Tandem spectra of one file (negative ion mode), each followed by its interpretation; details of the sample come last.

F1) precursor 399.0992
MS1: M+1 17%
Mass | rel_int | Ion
78.9578 | 100 | O3P-
87.9237 | 2 | 
96.9683 | 30 | H2O4P-
99.9247 | 5 | 
221.2148 | 8 | 
289.1865 | 2 | 
357.0900 | 19 | C11H22N2O7PS- (loss of C2H2O)
366.0100 | 3 | 
399.0992 | 56 | C13H24N2O8PS- (precursor)
Tentatively S-acetylphosphopantotheine, CC(=O)SCCNC(=O)CCNC(=O)C(O)C(C)(C)COP(=O)(O)O or a related isomer (C13H25N2O8PS, [M-H]-). Class: Carboxylic acids and derivatives. tR 5 s. Collision energy 40.
Structure candidates for C13H25N2O8PS [M-H]-, most likely first: 0.27 S-acetylphosphopantotheine, CC(=O)SCCNC(=O)CCNC(=O)C(O)C(C)(C)COP(=O)(O)O; 0.73 none of these

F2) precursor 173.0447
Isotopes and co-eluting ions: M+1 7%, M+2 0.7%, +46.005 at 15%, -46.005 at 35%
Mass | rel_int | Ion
68.9970 | 22 | C3HO2-
69.0333 | 30 | C4H5O-
71.0126 | 32 | C3H3O2-
99.0076 | 100 | C4H3O3- (loss of C3H6O2)
99.9246 | 59 | 
113.0232 | 40 | C5H5O3- (loss of C2H4O2)
115.9195 | 22 | 
125.9948 | 20 | 
154.9464 | 56 | 
173.0449 | 45 | C7H9O5- (precursor)
Ion formula probably C7H9O5-. tR 3 s. Collision energy 40.

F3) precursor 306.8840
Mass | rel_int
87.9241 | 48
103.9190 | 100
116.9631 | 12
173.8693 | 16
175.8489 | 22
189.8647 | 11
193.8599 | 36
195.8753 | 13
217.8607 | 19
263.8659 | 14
Reads as inorganic or metal-containing ion. The spectrum may be mixed. tR 7 s. Collision energy 40.

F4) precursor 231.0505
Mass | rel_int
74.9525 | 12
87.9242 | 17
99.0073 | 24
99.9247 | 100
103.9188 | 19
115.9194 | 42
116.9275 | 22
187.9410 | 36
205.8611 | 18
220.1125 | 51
Probably not a sample metabolite as such: iron adduct ion, FeC9H19OS-. The spectrum may be mixed. tR 7 s. Collision energy 40.

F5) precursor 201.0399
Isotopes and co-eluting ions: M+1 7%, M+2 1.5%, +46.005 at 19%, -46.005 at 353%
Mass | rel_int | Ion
99.0077 | 47 | C4H3O3-
99.9246 | 100 | 
111.0072 | 29 | C5H3O3- (loss of C3H6O3)
113.0231 | 26 | C5H5O3- (loss of C3H4O3)
125.0231 | 23 | C6H5O3- (loss of C2H4O3)
125.9944 | 32 | 
141.0180 | 24 | C6H5O4- (loss of C2H4O2)
173.0445 | 22 | C7H9O5- (loss of CO)
186.0163 | 23 | 
201.0401 | 68 | C8H9O6- (precursor)
Composition C8H9O6-; not identified further. tR 4 s. Collision energy 40.

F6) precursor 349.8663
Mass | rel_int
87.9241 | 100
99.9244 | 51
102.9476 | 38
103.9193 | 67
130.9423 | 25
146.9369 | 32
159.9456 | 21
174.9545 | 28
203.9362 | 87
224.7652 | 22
Reads as inorganic or metal-containing ion. The spectrum may be mixed. tR 7 s. Collision energy 40.

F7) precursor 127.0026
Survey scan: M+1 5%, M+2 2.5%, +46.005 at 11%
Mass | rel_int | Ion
55.0177 | 22 | C3H3O- (loss of C2O3)
71.0126 | 60 | C3H3O2- (loss of C2O2)
82.9884 | 10 | 
83.0125 | 19 | C4H3O2- (loss of CO2)
85.0283 | 14 | 
86.0235 | 25 | 
95.0126 | 16 | 
99.0075 | 65 | C4H3O3- (loss of CO)
112.0152 | 22 | 
127.0028 | 100 | C5H3O4- (precursor)
C5H3O4-; most likely C5H4O4 as [M-H]-. No structure assigned. tR 4 s. Collision energy 40.

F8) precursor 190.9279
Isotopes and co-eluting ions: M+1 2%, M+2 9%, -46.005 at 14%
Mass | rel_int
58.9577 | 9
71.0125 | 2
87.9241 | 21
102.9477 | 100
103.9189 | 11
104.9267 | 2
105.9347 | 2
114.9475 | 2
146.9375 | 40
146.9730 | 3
Reads as inorganic or metal-containing ion. tR 3 s. Collision energy 40.

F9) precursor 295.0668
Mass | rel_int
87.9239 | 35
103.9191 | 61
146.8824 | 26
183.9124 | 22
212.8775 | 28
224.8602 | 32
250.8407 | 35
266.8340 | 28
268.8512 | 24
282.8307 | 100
No confident formula. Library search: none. The spectrum may be mixed. tR 6 s. Collision energy 40.

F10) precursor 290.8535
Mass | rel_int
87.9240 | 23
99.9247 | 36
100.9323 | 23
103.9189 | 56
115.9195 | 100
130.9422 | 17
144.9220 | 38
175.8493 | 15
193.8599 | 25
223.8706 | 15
Reads as inorganic or metal-containing ion. The spectrum may be mixed. tR 7 s. Collision energy 40.

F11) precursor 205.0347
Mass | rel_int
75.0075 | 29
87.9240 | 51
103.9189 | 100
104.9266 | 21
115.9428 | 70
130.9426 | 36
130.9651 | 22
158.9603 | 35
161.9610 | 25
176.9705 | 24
Ion formula probably C7H9O7-. This ion alone may not settle the call. Much of the strong signal is not assigned to this ion. The spectrum may be mixed. tR 6 s. Collision energy 40.

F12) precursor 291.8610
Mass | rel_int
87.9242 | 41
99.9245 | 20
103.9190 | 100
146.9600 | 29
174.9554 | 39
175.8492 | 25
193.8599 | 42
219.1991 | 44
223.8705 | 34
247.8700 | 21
Reads as inorganic or metal-containing ion. The spectrum may be mixed. tR 7 s. Collision energy 40.

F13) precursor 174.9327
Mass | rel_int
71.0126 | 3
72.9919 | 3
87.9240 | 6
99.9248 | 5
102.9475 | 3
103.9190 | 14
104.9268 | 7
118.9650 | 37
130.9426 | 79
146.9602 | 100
Reads as inorganic or metal-containing ion. The spectrum may be mixed. tR 5 s. Collision energy 40.

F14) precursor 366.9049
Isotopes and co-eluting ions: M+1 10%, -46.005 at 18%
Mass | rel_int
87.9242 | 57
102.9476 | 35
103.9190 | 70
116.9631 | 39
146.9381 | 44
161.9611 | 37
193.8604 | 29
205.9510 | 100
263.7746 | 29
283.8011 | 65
Reads as inorganic or metal-containing ion. tR 7 s. Collision energy 40.

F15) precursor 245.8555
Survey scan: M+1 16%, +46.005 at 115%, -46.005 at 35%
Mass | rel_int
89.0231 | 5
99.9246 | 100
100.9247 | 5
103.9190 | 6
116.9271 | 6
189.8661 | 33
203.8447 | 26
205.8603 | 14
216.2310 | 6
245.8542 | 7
Reads as inorganic or metal-containing ion. tR 7 s. Collision energy 40.

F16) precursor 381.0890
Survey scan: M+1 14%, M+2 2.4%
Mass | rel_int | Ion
74.9897 | 8 | C2H3OS-
78.9578 | 49 | O3P-
102.9474 | 9 | 
146.9372 | 9 | 
163.0157 | 32 | C5H8O4P-
191.0108 | 38 | 
208.0376 | 37 | C6H11NO5P-
220.8528 | 9 | 
339.0780 | 100 | C11H20N2O6PS- (loss of C2H2O)
381.0890 | 90 | C13H22N2O7PS- (precursor)
Tentatively CC(=O)SCCNC(=O)CCNC(=O)C1OP(=O)(O)OCC1(C)C or a related isomer (C13H23N2O7PS, [M-H]-). tR 5 s. Collision energy 40.
Structure candidates for C13H23N2O7PS [M-H]-, most likely first: 0.34 CC(=O)SCCNC(=O)CCNC(=O)C1OP(=O)(O)OCC1(C)C; 0.66 none of these

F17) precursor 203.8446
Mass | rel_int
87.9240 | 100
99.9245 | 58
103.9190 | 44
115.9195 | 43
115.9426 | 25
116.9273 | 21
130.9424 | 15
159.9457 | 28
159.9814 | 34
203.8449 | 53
Reads as inorganic or metal-containing ion. The spectrum may be mixed. tR 7 s. Collision energy 40.

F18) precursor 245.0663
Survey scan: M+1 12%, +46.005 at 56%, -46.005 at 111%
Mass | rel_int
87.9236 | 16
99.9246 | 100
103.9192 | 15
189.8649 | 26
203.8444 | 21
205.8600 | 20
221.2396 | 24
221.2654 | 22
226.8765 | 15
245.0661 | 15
Ion formula probably C10H13O7-. This ion alone may not settle the call. Much of the strong signal is not assigned to this ion. tR 8 s. Collision energy 40.

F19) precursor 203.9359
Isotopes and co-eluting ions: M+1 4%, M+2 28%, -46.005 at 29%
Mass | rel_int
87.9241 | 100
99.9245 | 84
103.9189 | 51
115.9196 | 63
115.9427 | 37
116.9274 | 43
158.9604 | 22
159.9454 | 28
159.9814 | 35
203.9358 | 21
Reads as inorganic or metal-containing ion. tR 5 s. Collision energy 40.

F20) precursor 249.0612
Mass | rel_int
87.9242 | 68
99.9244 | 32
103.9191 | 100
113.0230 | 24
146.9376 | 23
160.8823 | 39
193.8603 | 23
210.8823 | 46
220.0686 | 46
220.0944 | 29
Reads as inorganic or metal-containing ion. The spectrum may be mixed. tR 5 s. Collision energy 40.

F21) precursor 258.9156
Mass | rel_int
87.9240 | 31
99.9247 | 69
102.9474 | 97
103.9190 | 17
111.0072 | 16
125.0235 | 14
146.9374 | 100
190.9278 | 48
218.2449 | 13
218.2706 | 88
Reads as inorganic or metal-containing ion. The spectrum may be mixed. tR 8 s. Collision energy 40.

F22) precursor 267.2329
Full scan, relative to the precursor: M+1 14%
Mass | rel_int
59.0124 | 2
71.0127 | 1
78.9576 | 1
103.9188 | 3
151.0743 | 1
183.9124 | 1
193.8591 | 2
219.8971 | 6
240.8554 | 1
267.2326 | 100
Composition C17H31O2-; not identified further. Possibly formed in the source. tR 4 s. Collision energy 40.

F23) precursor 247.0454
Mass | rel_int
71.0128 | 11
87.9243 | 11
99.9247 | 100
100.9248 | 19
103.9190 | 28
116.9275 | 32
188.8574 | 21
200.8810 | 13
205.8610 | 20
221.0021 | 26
Reads as inorganic or metal-containing ion. The spectrum may be mixed. tR 8 s. Collision energy 40.

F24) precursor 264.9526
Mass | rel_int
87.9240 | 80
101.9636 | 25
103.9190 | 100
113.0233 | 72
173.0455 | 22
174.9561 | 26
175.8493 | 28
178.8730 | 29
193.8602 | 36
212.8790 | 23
Reads as inorganic or metal-containing ion. The spectrum may be mixed. tR 6 s. Collision energy 40.

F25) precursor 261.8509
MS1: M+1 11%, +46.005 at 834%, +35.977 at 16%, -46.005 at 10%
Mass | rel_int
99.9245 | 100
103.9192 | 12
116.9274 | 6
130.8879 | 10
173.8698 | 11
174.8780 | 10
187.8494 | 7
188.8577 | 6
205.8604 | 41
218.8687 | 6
Reads as inorganic or metal-containing ion. tR 6 s. Collision energy 40.

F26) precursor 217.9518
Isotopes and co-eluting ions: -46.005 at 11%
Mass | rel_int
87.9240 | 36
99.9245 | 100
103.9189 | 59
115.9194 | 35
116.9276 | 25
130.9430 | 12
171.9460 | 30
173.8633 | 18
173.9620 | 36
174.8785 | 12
Reads as inorganic or metal-containing ion. tR 4 s. Collision energy 40.

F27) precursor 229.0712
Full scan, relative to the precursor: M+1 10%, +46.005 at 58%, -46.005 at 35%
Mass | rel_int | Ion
95.0124 | 43 | C5H3O2-
97.0285 | 29 | C5H5O2-
99.9245 | 100 | 
111.0077 | 73 | C5H3O3-
139.0025 | 33 | 
141.0182 | 27 | C6H5O4- (loss of C4H8O2)
171.0292 | 28 | C7H7O5- (loss of C3H6O)
224.7395 | 27 | 
224.7619 | 48 | 
229.0711 | 79 | C10H13O6- (precursor)
Ion formula probably C10H13O6-. tR 7 s. Collision energy 40.

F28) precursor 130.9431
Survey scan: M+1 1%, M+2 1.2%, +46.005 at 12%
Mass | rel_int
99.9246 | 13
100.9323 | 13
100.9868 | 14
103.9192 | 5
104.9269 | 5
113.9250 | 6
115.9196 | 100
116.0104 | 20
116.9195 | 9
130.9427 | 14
Reads as inorganic or metal-containing ion. tR 3 s. Collision energy 40.

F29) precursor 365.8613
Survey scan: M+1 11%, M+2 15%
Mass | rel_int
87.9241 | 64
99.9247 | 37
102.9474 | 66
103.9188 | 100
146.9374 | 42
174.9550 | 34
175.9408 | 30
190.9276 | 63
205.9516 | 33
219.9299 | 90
Reads as inorganic or metal-containing ion. tR 6 s. Collision energy 40.

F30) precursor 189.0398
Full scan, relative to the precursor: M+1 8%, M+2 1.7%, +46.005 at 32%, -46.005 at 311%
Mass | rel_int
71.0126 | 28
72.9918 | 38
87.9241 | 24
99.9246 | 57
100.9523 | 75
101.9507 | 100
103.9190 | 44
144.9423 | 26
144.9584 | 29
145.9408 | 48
Ion formula probably C7H9O6-. This ion alone may not settle the call. Much of the strong signal is not assigned to this ion. tR 4 s. Collision energy 40.

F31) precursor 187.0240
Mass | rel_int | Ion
68.9970 | 20 | C3HO2-
71.0126 | 18 | C3H3O2-
99.0075 | 43 | C4H3O3- (loss of C3H4O3)
99.9246 | 100 | 
99.9478 | 30 | 
111.0072 | 19 | C5H3O3- (loss of C2H4O3)
113.0232 | 32 | C5H5O3- (loss of C2H2O3)
115.9195 | 27 | 
127.0025 | 17 | C5H3O4- (loss of C2H4O2)
187.0237 | 19 | C7H7O6- (precursor)
Ion formula probably C7H7O6-. The spectrum may be mixed. tR 5 s. Collision energy 40.

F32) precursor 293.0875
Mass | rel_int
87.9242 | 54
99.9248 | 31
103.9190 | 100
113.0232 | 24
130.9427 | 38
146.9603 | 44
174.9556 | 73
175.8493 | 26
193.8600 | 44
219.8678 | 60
No confident formula. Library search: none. The spectrum may be mixed. tR 7 s. Collision energy 40.

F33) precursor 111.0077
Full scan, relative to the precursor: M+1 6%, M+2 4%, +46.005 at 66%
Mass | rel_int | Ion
55.0177 | 21 | C3H3O- (loss of C2O2)
67.0177 | 16 | C4H3O- (loss of CO2)
68.9970 | 2 | C3HO2- (loss of C2H2O)
70.0285 | 2 | 
71.0125 | 3 | 
79.9561 | 26 | 
80.9638 | 3 | 
83.0126 | 32 | C4H3O2- (loss of CO)
95.9509 | 4 | 
111.0076 | 100 | C5H3O3- (precursor)
Ion formula probably C5H3O3-. tR 3 s. Collision energy 40.
Structure candidates for C5H4O3 [M-H]-, most likely first: 0.17 3-hydroxy-2H-pyran-2-one, O=c1occcc1O; 0.09 3-Hydroxy-4H-pyran-4-one, O=c1ccocc1O; 0.03 2-oxopenta-3,4-dienoic acid, C=C=CC(=O)C(=O)O; 0.71 none of these

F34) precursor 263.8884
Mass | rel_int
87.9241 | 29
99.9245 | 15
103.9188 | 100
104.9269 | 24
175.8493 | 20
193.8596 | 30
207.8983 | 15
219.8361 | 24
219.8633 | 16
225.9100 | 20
Reads as inorganic or metal-containing ion. tR 6 s. Collision energy 40.

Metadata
Species: Edwardsiella tarda
MS platform: Agilent 6470A
Preparation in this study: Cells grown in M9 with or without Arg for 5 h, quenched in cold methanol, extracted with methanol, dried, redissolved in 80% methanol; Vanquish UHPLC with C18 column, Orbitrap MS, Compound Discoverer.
Material: Bacterial cells
Strain: ATCC 15947
Treatment: exogenous L-arginine
Time: 5 h
Medium: M9 minimal medium
Study: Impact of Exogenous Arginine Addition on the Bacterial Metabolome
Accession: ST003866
